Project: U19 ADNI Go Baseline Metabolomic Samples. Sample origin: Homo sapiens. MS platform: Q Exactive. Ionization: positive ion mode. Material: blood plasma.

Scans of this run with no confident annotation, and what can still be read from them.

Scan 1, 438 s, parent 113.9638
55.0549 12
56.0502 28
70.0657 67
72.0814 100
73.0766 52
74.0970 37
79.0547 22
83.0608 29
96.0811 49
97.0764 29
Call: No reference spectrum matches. Formula: undetermined.

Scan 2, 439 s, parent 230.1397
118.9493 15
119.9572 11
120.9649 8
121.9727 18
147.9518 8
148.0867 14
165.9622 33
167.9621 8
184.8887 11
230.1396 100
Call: Tentative composition C12H16N5+. This ion alone may not settle the call.

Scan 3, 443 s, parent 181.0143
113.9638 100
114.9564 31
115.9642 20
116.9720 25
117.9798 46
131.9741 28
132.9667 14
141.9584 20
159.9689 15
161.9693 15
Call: Reads as inorganic or metal-containing ion. Estimated probability 0.80.

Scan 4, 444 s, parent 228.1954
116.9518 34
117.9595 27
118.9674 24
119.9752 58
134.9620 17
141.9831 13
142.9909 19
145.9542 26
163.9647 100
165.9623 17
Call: Tentative composition C13H26NO2+. Much of the strong signal is not assigned to this ion.

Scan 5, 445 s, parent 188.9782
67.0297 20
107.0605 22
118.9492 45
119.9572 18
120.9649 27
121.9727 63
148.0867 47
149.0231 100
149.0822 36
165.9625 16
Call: Reads as inorganic or metal-containing ion. This scan alone may not settle the call. Estimated probability 0.78.

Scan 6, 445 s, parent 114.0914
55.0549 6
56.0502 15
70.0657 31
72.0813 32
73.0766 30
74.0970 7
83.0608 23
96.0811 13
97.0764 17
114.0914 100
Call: C6H12NO+; most likely C6H11NO as [M+H]+. No structure assigned. Estimated probability 0.76.
Peak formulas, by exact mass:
- 55.0549 = C4H7+ (loss of C2H5NO)
- 56.0502 = C3H6N+ (loss of C3H6O)
- 70.0657 = C4H8N+ (loss of C2H4O)
- 72.0813 = C4H10N+ (loss of C2H2O)
- 96.0811 = C6H10N+ (loss of H2O)
- 114.0914 = C6H12NO+ (precursor)

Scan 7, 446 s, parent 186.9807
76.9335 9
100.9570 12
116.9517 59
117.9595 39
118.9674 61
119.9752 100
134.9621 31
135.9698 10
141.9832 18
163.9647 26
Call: Reads as inorganic or metal-containing ion. Estimated probability 0.80.

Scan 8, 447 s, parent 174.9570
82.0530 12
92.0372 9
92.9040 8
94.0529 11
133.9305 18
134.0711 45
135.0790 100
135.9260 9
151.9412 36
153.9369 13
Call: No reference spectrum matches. Formula: undetermined.
